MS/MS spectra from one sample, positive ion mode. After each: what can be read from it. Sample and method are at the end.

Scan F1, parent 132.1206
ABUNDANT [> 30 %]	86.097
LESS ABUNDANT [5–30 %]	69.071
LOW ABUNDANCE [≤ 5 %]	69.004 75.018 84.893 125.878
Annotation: Tentative composition C6H15N2O+. What was isolated is the M+1 isotope of that ion. (p = 0.63) The spectrum may be mixed. Retention 54 s. CE 30.

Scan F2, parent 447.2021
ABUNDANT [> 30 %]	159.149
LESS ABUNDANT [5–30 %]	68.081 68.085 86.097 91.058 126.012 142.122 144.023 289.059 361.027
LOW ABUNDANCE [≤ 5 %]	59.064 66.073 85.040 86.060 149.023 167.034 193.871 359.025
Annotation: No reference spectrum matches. Tentative formulas, best first: C23H29F2N4OS+ 0.20. Small ions: 159.149 C8H19N2O+, 86.097 C5H12N+. Retention 87 s. CE 30.

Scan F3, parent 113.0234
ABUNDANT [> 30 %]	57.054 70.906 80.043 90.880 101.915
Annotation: Tentative composition C5H5O3+. Some main peaks are unassigned, so the spectrum may be mixed. The spectrum may be mixed. Retention 87 s. CE 30.

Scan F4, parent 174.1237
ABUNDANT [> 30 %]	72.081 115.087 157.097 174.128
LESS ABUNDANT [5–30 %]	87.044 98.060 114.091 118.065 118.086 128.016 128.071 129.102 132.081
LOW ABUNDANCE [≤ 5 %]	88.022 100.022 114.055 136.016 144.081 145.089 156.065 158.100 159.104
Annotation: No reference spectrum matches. Tentative formulas, best first: C7H16N3O2+ 0.94. Top candidate: [M+H]+ of C7H15N3O2. Assuming C7H16N3O2+: assigned ions: 157.097 C7H13N2O2+, 129.102 C6H13N2O+, 128.071 C6H10NO2+, 118.086 C5H12NO2+, 115.087 C5H11N2O+, 114.091 C6H12NO+, 114.055 C5H8NO2+, 98.060 C5H8NO+, 87.044 C4H7O2+, 72.081 C4H10N+. Losses from the precursor: NH3 to 157.097, CH3NO to 129.102. The spectrum may be mixed. Retention 95 s. CE 30.

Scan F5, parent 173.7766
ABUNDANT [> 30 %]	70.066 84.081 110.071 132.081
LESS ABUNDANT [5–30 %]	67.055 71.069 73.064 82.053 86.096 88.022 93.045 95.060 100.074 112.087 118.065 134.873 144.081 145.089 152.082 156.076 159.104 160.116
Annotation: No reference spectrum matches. No confident formula. The spectrum may be mixed. Retention 37 s. CE 30.

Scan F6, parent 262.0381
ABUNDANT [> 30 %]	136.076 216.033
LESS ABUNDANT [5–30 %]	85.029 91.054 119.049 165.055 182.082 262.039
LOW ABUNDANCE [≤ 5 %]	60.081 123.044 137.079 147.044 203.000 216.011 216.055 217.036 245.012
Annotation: [M+H]+ of C9H11NO6S, probably tyrosine O-sulfate, NC(Cc1ccc(OS(=O)(=O)O)cc1)C(=O)O. Likely class: Carboxylic acids and derivatives. (p = 0.77). Retention 88 s. CE 30.
Candidates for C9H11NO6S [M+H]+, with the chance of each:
0.77 tyrosine O-sulfate, NC(Cc1ccc(OS(=O)(=O)O)cc1)C(=O)O
0.23 something else
Annotated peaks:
m/z 262.039 precursor
m/z 216.033 C8H10NO4S+ (loss of CH2O2)
m/z 182.082 C9H12NO3+ (*Oc1ccc(CC(N)C(=O)O)cc1)
m/z 165.055 C9H9O3+ (loss of H3NO3S)
m/z 136.076 C8H10NO+ tyrosine immonium
m/z 123.044 C7H7O2+ (loss of C2H5NO4S)
m/z 119.049 C8H7O+ (loss of CH5NO5S)
m/z 91.054 C7H7+ benzyl/tropylium
m/z 85.029 C4H5O2+ (loss of C5H7NO4S)

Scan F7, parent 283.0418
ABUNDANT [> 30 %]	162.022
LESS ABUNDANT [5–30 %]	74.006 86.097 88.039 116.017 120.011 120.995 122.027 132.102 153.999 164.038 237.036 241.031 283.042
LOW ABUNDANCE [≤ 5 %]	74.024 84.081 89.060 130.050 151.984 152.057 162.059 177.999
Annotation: [M+H]+ of C8H14N2O5S2, probably n-monoacetylcystine, CC(=O)NC(CSSCC(N)C(=O)O)C(=O)O. Likely class: Carboxylic acids and derivatives. (p = 0.73). Retention 56 s. CE 30.
Candidates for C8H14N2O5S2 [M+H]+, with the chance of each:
0.73 n-monoacetylcystine, CC(=O)NC(CSSCC(N)C(=O)O)C(=O)O
0.27 something else
Annotated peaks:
m/z 283.042 precursor
m/z 241.031 C6H13N2O4S2+ (loss of C2H2O)
m/z 237.036 C7H13N2O3S2+ (loss of CH2O2)
m/z 177.999 C5H8NO2S2+ (loss of C3H7NO3)
m/z 164.038 C5H10NO3S+ (*SCC(NC(C)=O)C(=O)O)
m/z 162.022 C5H8NO3S+ (*SCC(NC(C)=O)C(=O)O)
m/z 153.999 C3H8NO2S2+ (loss of C5H7NO3)
m/z 132.102 C6H14NO2+ (loss of C2HNO3S2)
m/z 122.027 C3H8NO2S+ (loss of C5H7NO3S)
m/z 120.995 C3H5O3S+ (loss of C5H10N2O2S)
m/z 120.011 C3H6NO2S+ (loss of C5H9NO3S)
m/z 116.017 C4H6NOS+ (loss of C4H9NO4S)
m/z 88.039 C3H6NO2+ (loss of C5H9NO3S2)
m/z 86.097 C5H12N+ (loss of C3H3NO5S2)
m/z 74.006 C2H4NS+

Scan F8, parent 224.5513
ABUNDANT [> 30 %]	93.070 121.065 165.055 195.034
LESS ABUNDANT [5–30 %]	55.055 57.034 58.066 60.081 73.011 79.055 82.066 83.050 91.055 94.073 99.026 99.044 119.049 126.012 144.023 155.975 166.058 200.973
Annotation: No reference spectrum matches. No confident formula. The spectrum may be mixed. Retention 96 s. CE 30.

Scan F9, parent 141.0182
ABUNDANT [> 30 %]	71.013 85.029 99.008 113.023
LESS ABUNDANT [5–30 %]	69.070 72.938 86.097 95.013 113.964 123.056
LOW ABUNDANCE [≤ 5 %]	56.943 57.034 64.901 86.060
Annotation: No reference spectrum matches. No confident formula. Losses from the precursor: CO to 113.023, C2H2O to 99.008. Small ions: 113.023 C5H5O3+, 99.008 C4H3O3+, 95.013 C5H3O2+, 85.029 C4H5O2+, 71.013 C3H3O2+. Retention 86 s. CE 30.

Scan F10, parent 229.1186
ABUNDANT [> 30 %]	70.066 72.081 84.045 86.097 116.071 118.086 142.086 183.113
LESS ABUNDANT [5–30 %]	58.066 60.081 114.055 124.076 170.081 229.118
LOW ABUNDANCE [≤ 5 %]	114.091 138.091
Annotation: Likely formula C10H16N2O4 ([M+H]+, ion C10H17N2O4+). Likely class: Carboxylic acids and derivatives. (p = 0.86) The spectrum may be mixed. Retention 94 s. CE 30.
Candidates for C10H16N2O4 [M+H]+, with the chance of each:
0.12 Pyroglutamylvaline, CC(C)C(NC(=O)C1CCC(=O)N1)C(=O)O
0.03 Hydroxyprolyl-Proline, O=C(O)C1CCCN1C(=O)C1CC(O)CN1
0.03 CC(C)C(N)C(=O)N1C(=O)CCC1C(=O)O
0.82 something else
Annotated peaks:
m/z 229.118 precursor
m/z 183.113 C9H15N2O2+ (loss of CH2O2)
m/z 170.081 C8H12NO3+ (loss of C2H5NO)
m/z 142.086 C7H12NO2+ (loss of C3H5NO2)
m/z 138.091 C8H12NO+ (loss of C2H5NO3)
m/z 124.076 C7H10NO+ (loss of C3H7NO3)
m/z 118.086 C5H12NO2+ (loss of C5H5NO2)
m/z 116.071 C5H10NO2+ (loss of C5H7NO2)
m/z 114.055 C5H8NO2+ (loss of C5H9NO2)
m/z 86.097 C5H12N+ (loss of C5H5NO4)
m/z 84.045 C4H6NO+ (loss of C6H11NO3)
m/z 72.081 C4H10N+ (loss of C6H7NO4)
m/z 70.066 C4H8N+ (loss of C6H9NO4)
m/z 60.081 C3H10N+ (loss of C7H7NO4)
m/z 58.066 C3H8N+ (loss of C7H9NO4)

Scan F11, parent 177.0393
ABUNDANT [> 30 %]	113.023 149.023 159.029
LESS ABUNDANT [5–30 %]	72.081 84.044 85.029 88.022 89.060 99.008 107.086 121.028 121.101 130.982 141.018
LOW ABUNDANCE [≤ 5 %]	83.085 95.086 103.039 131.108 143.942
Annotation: Likely formula C6H8O6 ([M+H]+, ion C6H9O6+). (p = 0.81). Retention 89 s. CE 30.
Candidates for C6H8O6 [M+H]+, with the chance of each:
0.13 Ascorbic acid, O=C1OC(C(O)CO)C(O)=C1O
0.11 O=CC1OC(=O)C(O)C(O)C1O
0.07 Glucuronolactone, O=CC(O)C1OC(=O)C(O)C1O
0.69 something else
Annotated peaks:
m/z 159.029 C6H7O5+ (loss of H2O)
m/z 141.018 C6H5O4+ (loss of 2 H2O)
m/z 113.023 C5H5O3+ (loss of CH2O2 + H2O)
m/z 103.039 C4H7O3+ (loss of C2H2O3)
m/z 99.008 C4H3O3+ (loss of C2H6O3)
m/z 89.060 C4H9O2+ (loss of C2O4)
m/z 85.029 C4H5O2+ (loss of C2H4O4)

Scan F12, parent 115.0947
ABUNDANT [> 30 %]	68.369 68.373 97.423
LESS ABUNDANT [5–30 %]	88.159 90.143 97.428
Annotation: Tentative composition C6H12NO+. What was isolated is the M+1 isotope of that ion. Retention 51 s. CE 30.

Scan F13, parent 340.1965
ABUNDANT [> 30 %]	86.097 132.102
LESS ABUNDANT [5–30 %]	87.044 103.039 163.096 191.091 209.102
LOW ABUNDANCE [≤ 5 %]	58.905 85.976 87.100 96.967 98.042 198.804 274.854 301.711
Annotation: Tentative composition C14H30NO8+. (p = 0.66). Retention 96 s. CE 30.
Annotated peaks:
m/z 209.102 C8H17O6+ (loss of C6H13NO2)
m/z 191.091 C8H15O5+ (loss of C6H15NO3)
m/z 163.096 C7H15O4+ (loss of C7H15NO4)
m/z 132.102 C6H14NO2+
m/z 103.039 C4H7O3+
m/z 87.044 C4H7O2+
m/z 86.097 C5H12N+

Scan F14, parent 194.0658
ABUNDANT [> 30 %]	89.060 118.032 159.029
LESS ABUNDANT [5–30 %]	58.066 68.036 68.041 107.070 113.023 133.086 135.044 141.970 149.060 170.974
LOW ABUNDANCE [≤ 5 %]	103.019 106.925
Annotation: Tentative composition C6H12NO6+. (p = 0.70). Retention 88 s. CE 30.
Candidates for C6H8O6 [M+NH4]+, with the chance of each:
0.30 Tricarballylic acid, O=C(O)CC(CC(=O)O)C(=O)O
0.70 something else
Annotated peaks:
m/z 159.029 C6H7O5+ (loss of H2O + NH3)
m/z 113.023 C5H5O3+ (loss of CH7NO3)
m/z 107.070 C4H11O3+ (loss of C2HNO3)
m/z 89.060 C4H9O2+ (loss of C2H3NO4)
m/z 58.066 C3H8N+ (loss of C3H4O6)

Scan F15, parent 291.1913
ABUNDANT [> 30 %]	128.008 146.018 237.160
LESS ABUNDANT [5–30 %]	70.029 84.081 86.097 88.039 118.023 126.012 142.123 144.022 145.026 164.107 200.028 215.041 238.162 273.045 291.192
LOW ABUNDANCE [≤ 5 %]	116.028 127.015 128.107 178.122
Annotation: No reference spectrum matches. No confident formula. Losses from the precursor: 3 H2O to 237.160. Small ions: 142.123 C8H16NO+, 88.039 C3H6NO2+, 86.097 C5H12N+, 84.081 C5H10N+, 70.029 C3H4NO+. The spectrum may be mixed. Retention 92 s. CE 30.

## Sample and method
Instrument: Thermo Scientific Q Exactive Plus
